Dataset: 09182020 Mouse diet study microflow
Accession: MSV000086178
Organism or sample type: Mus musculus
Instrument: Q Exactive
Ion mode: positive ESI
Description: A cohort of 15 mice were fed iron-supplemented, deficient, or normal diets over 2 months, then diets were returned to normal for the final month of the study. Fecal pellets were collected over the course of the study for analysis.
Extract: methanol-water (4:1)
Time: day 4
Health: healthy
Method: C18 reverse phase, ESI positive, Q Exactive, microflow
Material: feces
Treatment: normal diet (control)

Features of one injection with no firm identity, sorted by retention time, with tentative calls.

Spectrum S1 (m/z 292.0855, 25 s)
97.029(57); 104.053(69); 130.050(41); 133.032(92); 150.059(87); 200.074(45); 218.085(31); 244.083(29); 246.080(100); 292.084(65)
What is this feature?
Ion C11H18NO6S+, likely [M+H]+ of C11H17NO6S; structure open. Likely class: Carboxylic acids and derivatives. (p = 0.86).
Possible structures for C11H17NO6S [M+H]+ (probability): CSCCC(NC(=O)C(=O)CCCC(=O)O)C(=O)O (in silico): 10%; CSCCC(NC(=O)CCCC(=O)C(=O)O)C(=O)O (in silico): 8%; something else: 82%
Annotated peaks: 97.029: C5H5O2+; 104.053: C4H10NS+; 130.050: C5H8NO3+; 133.032: C5H9O2S+; 150.059: C5H12NO2S+; 200.074: C9H14NO2S+ (C2H4O4 lost); 218.085: C9H16NO3S+ (C2H2O3 lost); 244.083: C10H14NO6+ (CH4S lost); 246.080: C10H16NO4S+ (CH2O2 lost); 292.084: C11H18NO6S+ precursor

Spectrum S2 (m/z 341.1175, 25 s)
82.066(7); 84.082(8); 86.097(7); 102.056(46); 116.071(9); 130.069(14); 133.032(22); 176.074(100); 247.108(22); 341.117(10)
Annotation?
Ion formula probably C15H21N2O5S+. (p = 0.60).
Annotated peaks: 82.066: C5H8N+; 84.082: C5H10N+; 86.097: C5H12N+; 102.056: C4H8NO2+; 116.071: C5H10NO2+; 130.069: C6H12NS+; 133.032: C5H9O2S+; 176.074: C7H14NO2S+; 247.108: C13H15N2O3+ (C2H6O2S lost); 341.117: C15H21N2O5S+ precursor

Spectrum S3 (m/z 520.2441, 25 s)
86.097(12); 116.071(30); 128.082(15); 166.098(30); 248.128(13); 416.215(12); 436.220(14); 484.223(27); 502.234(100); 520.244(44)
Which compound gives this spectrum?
Neutral losses: 2 H2O to 484.223. Candidate ion formulas, none certain: C29H34N3O6+ 0.77. The first would be C29H33N3O6 as [M+H]+. Under C29H34N3O6+: main product ions: 502.234 C29H32N3O5+, 484.223 C29H30N3O4+, 248.128 C14H18NO3+, 166.098 C8H12N3O+, 128.082 C5H10N3O+, 116.071 C5H10NO2+, 86.097 C5H12N+.

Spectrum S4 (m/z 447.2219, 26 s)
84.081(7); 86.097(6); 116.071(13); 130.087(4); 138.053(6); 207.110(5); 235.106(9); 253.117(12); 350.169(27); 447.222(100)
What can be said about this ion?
Ion C20H32N4NaO6+, likely [M+Na]+ of C20H32N4O6; structure open. Likely class: Polypeptides. This scan alone may not settle the call. (p = 0.88).
Annotated peaks: 84.081: C5H10N+; 86.097: C5H12N+; 116.071: C5H10NO2+; 130.087: C6H12NO2+; 138.053: C5H9NNaO2+; 235.106: C10H16N2NaO3+; 253.117: C10H18N2NaO4+; 350.169: C15H25N3NaO5+ (C5H7NO lost); 447.222: C20H32N4NaO6+ precursor

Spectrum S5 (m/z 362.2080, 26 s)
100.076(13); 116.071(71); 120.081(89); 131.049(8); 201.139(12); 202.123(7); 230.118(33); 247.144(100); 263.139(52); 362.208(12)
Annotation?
[M+H]+ of C19H27N3O4; a weak lead is Val-Phe-Pro, CC(C)C(N)C(=O)NC(Cc1ccccc1)C(=O)N1CCCC1C(=O)O or something close to it. Likely class: Carboxylic acids and derivatives. (p = 0.52).
Annotated peaks: 100.076: C5H10NO+; 116.071: C5H10NO2+; 120.081: C8H10N+; 131.049: C9H7O+; 201.139: C13H17N2+; 202.123: C13H16NO+; 230.118: C14H16NO2+; 247.144: C14H19N2O2+; 263.139: C14H19N2O3+ (C5H9NO lost); 362.208: C19H28N3O4+ precursor

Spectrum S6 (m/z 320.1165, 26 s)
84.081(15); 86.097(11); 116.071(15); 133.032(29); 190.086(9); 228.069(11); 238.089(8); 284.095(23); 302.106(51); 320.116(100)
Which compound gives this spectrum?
Neutral losses: H2O to 302.106, 2 H2O to 284.095. Candidate ion formulas, none certain: C13H22NO6S+ 0.75. The first would be C13H21NO6S as [M+H]+. Under C13H22NO6S+: fragments: 302.106 C13H20NO5S+, 284.095 C13H18NO4S+, 238.089 C12H16NO2S+, 228.069 C10H14NO3S+, 190.086 C11H12NO2+, 133.032 C5H9O2S+, 116.071 C5H10NO2+, 86.097 C5H12N+, 84.081 C5H10N+.

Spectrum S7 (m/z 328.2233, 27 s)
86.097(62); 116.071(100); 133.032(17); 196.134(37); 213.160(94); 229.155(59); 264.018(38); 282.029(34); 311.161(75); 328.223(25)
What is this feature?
Ion C16H30N3O4+, likely [M+H]+ of C16H29N3O4; structure open. (p = 0.82).
Possible structures for C16H29N3O4 [M+H]+ (probability): Leu-Val-Pro, CC(C)CC(N)C(=O)NC(C(=O)N1CCCC1C(=O)O)C(C)C: 8%; Val-Leu-Pro, CC(C)CC(NC(=O)C(N)C(C)C)C(=O)N1CCCC1C(=O)O: 6%; Ile-Val-Pro, CCC(C)C(N)C(=O)NC(C(=O)N1CCCC1C(=O)O)C(C)C: 6%; Val-Ile-Pro, CCC(C)C(NC(=O)C(N)C(C)C)C(=O)N1CCCC1C(=O)O: 3%; something else: 77%
Annotated peaks: 86.097: C5H12N+; 116.071: C5H10NO2+; 196.134: C11H18NO2+; 213.160: C11H21N2O2+; 229.155: C11H21N2O3+ (C5H9NO lost); 328.223: C16H30N3O4+ precursor

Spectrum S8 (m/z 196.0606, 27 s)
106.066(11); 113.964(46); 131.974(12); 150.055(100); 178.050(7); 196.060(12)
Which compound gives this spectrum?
Tentatively 4-(carboxymethylamino)benzoic acid, O=C(O)CNc1ccc(C(=O)O)cc1 (C9H9NO4, [M+H]+). (p = 0.54).
Possible structures for C9H9NO4 [M+H]+ (probability): 4-(carboxymethylamino)benzoic acid, O=C(O)CNc1ccc(C(=O)O)cc1: 54%; O=C(O)CNc1ccccc1C(=O)O: 6%; something else: 40%
Annotated peaks: 106.066: C7H8N+ (C2H2O4 lost); 150.055: C8H8NO2+ (CH2O2 lost); 178.050: C9H8NO3+ (H2O lost); 196.060: C9H10NO4+ precursor
